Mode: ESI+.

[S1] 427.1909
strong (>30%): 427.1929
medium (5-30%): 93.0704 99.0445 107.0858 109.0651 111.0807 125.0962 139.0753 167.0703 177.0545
Low-mass fragments fit 111.0807 C7H11O+, 109.0651 C7H9O+, 107.0858 C8H11+, 99.0445 C5H7O2+, 93.0704 C7H9+. It comes off at 3.5 min.

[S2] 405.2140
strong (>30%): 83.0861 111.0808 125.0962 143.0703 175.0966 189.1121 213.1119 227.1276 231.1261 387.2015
Ion formula probably C19H33O9+. It comes off at 3.6 min.
Peak assignments: m/z 83.0861 C6H11+; m/z 111.0808 C7H11O+; m/z 143.0703 C7H11O3+; m/z 175.0966 C8H15O4+; m/z 189.1121 C9H17O4+; m/z 213.1119 C11H17O4+; m/z 227.1276 C12H19O4+; m/z 387.2015 C19H31O8+

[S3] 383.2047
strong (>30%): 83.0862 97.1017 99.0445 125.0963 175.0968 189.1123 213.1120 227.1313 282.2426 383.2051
Ion formula probably C20H31O7+. This ion alone may not settle the call. It comes off at 3.8 min.
Peak assignments: m/z 83.0862 C6H11+; m/z 97.1017 C7H13+; m/z 99.0445 C5H7O2+; m/z 175.0968 C8H15O4+; m/z 189.1123 C9H17O4+; m/z 213.1120 C11H17O4+; m/z 383.2051 C20H31O7+ (precursor)

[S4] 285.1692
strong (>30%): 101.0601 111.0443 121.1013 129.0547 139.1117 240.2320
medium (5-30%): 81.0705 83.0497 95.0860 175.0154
The ion is C15H25O5+. It comes off at 4.0 min.
Peak assignments: m/z 81.0705 C6H9+; m/z 83.0497 C5H7O+; m/z 95.0860 C7H11+; m/z 101.0601 C5H9O2+; m/z 111.0443 C6H7O2+; m/z 121.1013 C9H13+; m/z 129.0547 C6H9O3+; m/z 139.1117 C9H15O+

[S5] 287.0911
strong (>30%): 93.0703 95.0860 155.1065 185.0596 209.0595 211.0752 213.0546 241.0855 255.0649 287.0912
Mass differences fit CH4O to 255.0649, CH2O2 to 241.0855. Low-mass fragments fit 95.0860 C7H11+, 93.0703 C7H9+. It comes off at 4.2 min.

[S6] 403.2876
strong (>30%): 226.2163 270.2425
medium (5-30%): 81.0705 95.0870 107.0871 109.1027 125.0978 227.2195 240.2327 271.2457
Low-mass fragments fit 81.0705 C6H9+. It comes off at 4.3 min.

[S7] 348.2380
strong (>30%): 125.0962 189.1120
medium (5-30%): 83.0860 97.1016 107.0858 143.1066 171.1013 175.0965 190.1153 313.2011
Likely formula C17H30O6 ([M+NH4]+, ion C17H34NO6+). It comes off at 4.5 min.
Peak assignments: m/z 83.0860 C6H11+; m/z 97.1016 C7H13+; m/z 107.0858 C8H11+; m/z 143.1066 C8H15O2+; m/z 171.1013 C9H15O3+; m/z 175.0965 C8H15O4+; m/z 189.1120 C9H17O4+; m/z 313.2011 C17H29O5+

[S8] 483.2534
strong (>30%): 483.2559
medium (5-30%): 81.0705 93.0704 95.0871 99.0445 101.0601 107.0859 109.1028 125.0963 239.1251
The ion is C23H40NaO9+. This ion alone may not settle the call. It comes off at 4.5 min.

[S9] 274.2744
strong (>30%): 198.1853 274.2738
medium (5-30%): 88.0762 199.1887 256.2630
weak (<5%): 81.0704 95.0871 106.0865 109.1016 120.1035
Likely formula C16H32O2 ([M+NH4]+, ion C16H36NO2+). It comes off at 4.5 min.

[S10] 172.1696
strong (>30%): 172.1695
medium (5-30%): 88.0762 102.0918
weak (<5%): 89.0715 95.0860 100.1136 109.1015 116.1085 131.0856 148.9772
Formula candidates: C10H22NO+, score 0.68. Top candidate: [M+H]+ of C10H21NO. Under C10H22NO+: peaks explained: 109.1015 C8H13+, 102.0918 C5H12NO+, 95.0860 C7H11+, 88.0762 C4H10NO+. It comes off at 4.5 min.

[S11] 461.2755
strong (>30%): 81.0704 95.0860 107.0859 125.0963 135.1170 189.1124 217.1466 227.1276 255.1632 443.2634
Ion formula probably C23H41O9+. This ion alone may not settle the call. It comes off at 4.6 min.
Peak assignments: m/z 81.0704 C6H9+; m/z 95.0860 C7H11+; m/z 107.0859 C8H11+; m/z 135.1170 C10H15+; m/z 189.1124 C9H17O4+; m/z 227.1276 C12H19O4+; m/z 443.2634 C23H39O8+

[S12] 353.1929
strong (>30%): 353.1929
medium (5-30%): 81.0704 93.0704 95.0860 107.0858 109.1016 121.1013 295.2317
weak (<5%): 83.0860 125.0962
Likely formula C17H30O6 ([M+Na]+, ion C17H30NaO6+). This ion alone may not settle the call. It comes off at 4.6 min.
Peak assignments: m/z 81.0704 C6H9+; m/z 83.0860 C6H11+; m/z 93.0704 C7H9+; m/z 95.0860 C7H11+; m/z 107.0858 C8H11+; m/z 109.1016 C8H13+; m/z 121.1013 C9H13+; m/z 353.1929 C17H30NaO6+ (precursor)

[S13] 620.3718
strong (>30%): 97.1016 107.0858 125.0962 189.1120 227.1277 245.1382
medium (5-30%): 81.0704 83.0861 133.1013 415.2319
Low-mass fragments fit 133.1013 C10H13+, 107.0858 C8H11+, 97.1016 C7H13+, 83.0861 C6H11+, 81.0704 C6H9+. It comes off at 4.6 min.

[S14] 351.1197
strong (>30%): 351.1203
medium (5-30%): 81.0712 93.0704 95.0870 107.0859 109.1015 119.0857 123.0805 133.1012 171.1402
Ion formula probably C16H24KO6+. It comes off at 4.6 min.

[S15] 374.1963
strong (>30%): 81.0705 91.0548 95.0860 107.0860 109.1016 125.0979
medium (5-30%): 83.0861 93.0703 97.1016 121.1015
Ion formula probably C21H28NO5+. It comes off at 4.6 min.
Peak assignments: m/z 81.0705 C6H9+; m/z 83.0861 C6H11+; m/z 91.0548 C7H7+; m/z 93.0703 C7H9+; m/z 95.0860 C7H11+; m/z 97.1016 C7H13+; m/z 107.0860 C8H11+; m/z 109.1016 C8H13+; m/z 121.1015 C9H13+

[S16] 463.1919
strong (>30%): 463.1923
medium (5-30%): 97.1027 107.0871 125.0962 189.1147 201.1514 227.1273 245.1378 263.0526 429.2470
Formula candidates: C19H31N2O11+, score 0.36. It comes off at 4.6 min.

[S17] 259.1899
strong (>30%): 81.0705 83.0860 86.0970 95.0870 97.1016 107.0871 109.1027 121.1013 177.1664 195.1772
Low-mass fragments fit 97.1016 C7H13+, 86.0970 C5H12N+, 83.0860 C6H11+, 81.0705 C6H9+. Possible markers: 86.0970 (leucine or isoleucine immonium). It comes off at 4.7 min.

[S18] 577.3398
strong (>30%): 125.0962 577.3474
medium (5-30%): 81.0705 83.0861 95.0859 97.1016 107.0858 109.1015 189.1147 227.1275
Low-mass fragments fit 109.1015 C8H13+, 107.0858 C8H11+, 97.1016 C7H13+, 95.0859 C7H11+, 83.0861 C6H11+, 81.0705 C6H9+. It comes off at 4.9 min.

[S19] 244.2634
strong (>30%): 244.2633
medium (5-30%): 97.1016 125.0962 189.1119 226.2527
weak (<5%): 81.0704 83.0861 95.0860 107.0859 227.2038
Likely formula C15H33NO ([M+H]+, ion C15H34NO+). It comes off at 5.0 min.

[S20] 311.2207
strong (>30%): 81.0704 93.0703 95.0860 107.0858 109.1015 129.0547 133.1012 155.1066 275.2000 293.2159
The ion is C18H31O4+. It comes off at 5.0 min.
Peak assignments: m/z 81.0704 C6H9+; m/z 93.0703 C7H9+; m/z 95.0860 C7H11+; m/z 107.0858 C8H11+; m/z 109.1015 C8H13+; m/z 129.0547 C6H9O3+; m/z 133.1012 C10H13+; m/z 155.1066 C9H15O2+; m/z 275.2000 C18H27O2+

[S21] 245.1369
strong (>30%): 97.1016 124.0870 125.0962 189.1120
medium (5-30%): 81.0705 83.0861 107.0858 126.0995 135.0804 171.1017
Low-mass fragments fit 124.0870 C6H10N3+, 107.0858 C8H11+, 97.1016 C7H13+, 83.0861 C6H11+, 81.0705 C6H9+. It comes off at 5.0 min.

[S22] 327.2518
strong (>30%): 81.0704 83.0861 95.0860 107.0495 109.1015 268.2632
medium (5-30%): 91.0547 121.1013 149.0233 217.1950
The ion is C19H35O4+. It comes off at 5.0 min.
Peak assignments: m/z 81.0704 C6H9+; m/z 83.0861 C6H11+; m/z 91.0547 C7H7+; m/z 95.0860 C7H11+; m/z 107.0495 C7H7O+; m/z 109.1015 C8H13+; m/z 121.1013 C9H13+; m/z 217.1950 C16H25+

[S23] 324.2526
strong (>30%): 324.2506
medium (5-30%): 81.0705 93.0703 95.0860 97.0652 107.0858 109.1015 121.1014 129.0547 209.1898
Formula candidates: C19H34NO3+, score 0.86. Top candidate: [M+H]+ of C19H33NO3. Under C19H34NO3+: fragments: 209.1898 C14H25O+, 129.0547 C6H9O3+, 121.1014 C9H13+, 109.1015 C8H13+, 107.0858 C8H11+, 97.0652 C6H9O+, 95.0860 C7H11+, 93.0703 C7H9+, 81.0705 C6H9+. It comes off at 5.1 min.

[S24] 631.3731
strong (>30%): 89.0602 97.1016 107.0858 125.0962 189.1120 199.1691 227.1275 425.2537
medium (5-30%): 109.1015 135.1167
Low-mass fragments fit 135.1167 C10H15+, 109.1015 C8H13+, 107.0858 C8H11+, 97.1016 C7H13+, 89.0602 C4H9O2+. Possible markers: 89.0602 (polyethylene glycol unit). It comes off at 5.1 min.

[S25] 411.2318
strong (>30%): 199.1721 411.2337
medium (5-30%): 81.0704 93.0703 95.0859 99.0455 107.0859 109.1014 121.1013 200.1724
Low-mass fragments fit 121.1013 C9H13+, 109.1014 C8H13+, 107.0859 C8H11+, 95.0859 C7H11+, 93.0703 C7H9+, 81.0704 C6H9+. It comes off at 5.1 min.

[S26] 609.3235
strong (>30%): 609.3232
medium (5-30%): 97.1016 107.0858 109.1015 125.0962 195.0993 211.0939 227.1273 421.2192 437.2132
Ion formula probably C30H50NaO11+. It comes off at 5.1 min.
Peak assignments: m/z 97.1016 C7H13+; m/z 107.0858 C8H11+; m/z 109.1015 C8H13+; m/z 195.0993 C9H16NaO3+; m/z 211.0939 C9H16NaO4+; m/z 227.1273 C12H19O4+; m/z 421.2192 C21H34NaO7+; m/z 437.2132 C21H34NaO8+; m/z 609.3232 C30H50NaO11+ (precursor)

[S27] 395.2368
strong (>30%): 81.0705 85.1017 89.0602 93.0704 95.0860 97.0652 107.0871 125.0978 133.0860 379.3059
Low-mass fragments fit 97.0652 C6H9O+, 95.0860 C7H11+, 93.0704 C7H9+, 89.0602 C4H9O2+, 85.1017 C6H13+, 81.0705 C6H9+. Possible markers: 89.0602 (polyethylene glycol unit). It comes off at 5.1 min.

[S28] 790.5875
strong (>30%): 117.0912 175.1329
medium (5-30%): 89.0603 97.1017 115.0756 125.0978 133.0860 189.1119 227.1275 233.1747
Tentatively CC(O)COC(C)COC(C)COC(C)COC(C)COC(C)COC(C)COC(C)COC(C)COC(C)COC(C)COC(C)COC(C)CO (C39H80O14, [M+NH4]+). This scan alone may not settle the call. It comes off at 5.1 min.
Ranked candidates for C39H80O14 [M+NH4]+: CC(O)COC(C)COC(C)COC(C)COC(C)COC(C)COC(C)COC(C)COC(C)COC(C)COC(C)COC(C)COC(C)CO, p=0.69; other, p=0.31
Peak assignments: m/z 89.0603 C4H9O2+; m/z 97.1017 C7H13+; m/z 115.0756 C6H11O2+; m/z 117.0912 C6H13O2+; m/z 133.0860 C6H13O3+; m/z 175.1329 C9H19O3+; m/z 189.1119 C9H17O4+; m/z 227.1275 C12H19O4+; m/z 233.1747 C12H25O4+

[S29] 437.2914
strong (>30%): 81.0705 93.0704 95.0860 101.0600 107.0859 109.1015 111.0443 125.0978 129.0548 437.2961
Low-mass fragments fit 129.0548 C6H9O3+, 111.0443 C6H7O2+, 109.1015 C8H13+, 107.0859 C8H11+, 101.0600 C5H9O2+, 95.0860 C7H11+, 93.0704 C7H9+, 81.0705 C6H9+. It comes off at 5.2 min.

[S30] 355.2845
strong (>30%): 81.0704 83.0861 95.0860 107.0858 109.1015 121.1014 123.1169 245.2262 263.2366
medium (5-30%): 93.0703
Likely formula C21H38O4 ([M+H]+, ion C21H39O4+). It comes off at 5.2 min.
Peak assignments: m/z 81.0704 C6H9+; m/z 83.0861 C6H11+; m/z 93.0703 C7H9+; m/z 95.0860 C7H11+; m/z 107.0858 C8H11+; m/z 109.1015 C8H13+; m/z 121.1014 C9H13+; m/z 123.1169 C9H15+; m/z 245.2262 C18H29+; m/z 263.2366 C18H31O+

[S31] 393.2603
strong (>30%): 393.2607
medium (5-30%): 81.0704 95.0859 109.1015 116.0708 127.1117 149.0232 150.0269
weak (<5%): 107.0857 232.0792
Likely formula C21H38O5 ([M+Na]+, ion C21H38NaO5+). This ion alone may not settle the call. It comes off at 5.3 min.
Peak assignments: m/z 81.0704 C6H9+; m/z 95.0859 C7H11+; m/z 107.0857 C8H11+; m/z 109.1015 C8H13+; m/z 127.1117 C8H15O+; m/z 393.2607 C21H38NaO5+ (precursor)

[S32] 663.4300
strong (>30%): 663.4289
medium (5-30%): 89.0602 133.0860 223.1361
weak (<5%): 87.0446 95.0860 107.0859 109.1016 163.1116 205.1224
[M+Na]+ of C32H64O12; a weak lead is CCCCCCCCCCCC(=O)OCCOCCOCCOCCOCCOCCOCCOCCOCCOCCO or something close to it. This ion alone may not settle the call. It comes off at 5.4 min.
Peak assignments: m/z 87.0446 C4H7O2+; m/z 89.0602 C4H9O2+; m/z 95.0860 C7H11+; m/z 107.0859 C8H11+; m/z 109.1016 C8H13+; m/z 133.0860 C6H13O3+; m/z 163.1116 C11H15O+; m/z 205.1224 C13H17O2+; m/z 663.4289 C32H64NaO12+ (precursor)

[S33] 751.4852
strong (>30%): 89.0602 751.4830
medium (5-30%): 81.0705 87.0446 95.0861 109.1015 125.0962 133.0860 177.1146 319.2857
Likely formula C36H72O14 ([M+Na]+, ion C36H72NaO14+). This ion alone may not settle the call. It comes off at 5.4 min.
Peak assignments: m/z 81.0705 C6H9+; m/z 87.0446 C4H7O2+; m/z 89.0602 C4H9O2+; m/z 95.0861 C7H11+; m/z 109.1015 C8H13+; m/z 133.0860 C6H13O3+; m/z 319.2857 C18H39O4+; m/z 751.4830 C36H72NaO14+ (precursor)

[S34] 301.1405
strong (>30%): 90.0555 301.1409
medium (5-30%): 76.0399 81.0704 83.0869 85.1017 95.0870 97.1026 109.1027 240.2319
Ion formula probably C13H21N2O6+. The call may need more than this one scan. It comes off at 5.4 min.
Peak assignments: m/z 76.0399 C2H6NO2+; m/z 81.0704 C6H9+; m/z 85.1017 C6H13+; m/z 90.0555 C3H8NO2+; m/z 301.1409 C13H21N2O6+ (precursor)

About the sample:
Source given for the study: environmental samples
Instrument: Q-Exactive
Preparation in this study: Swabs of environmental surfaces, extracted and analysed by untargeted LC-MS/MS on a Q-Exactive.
Material: environmental swab
Setting: human habitat
Project: MS Human Habitat Group 2
MassIVE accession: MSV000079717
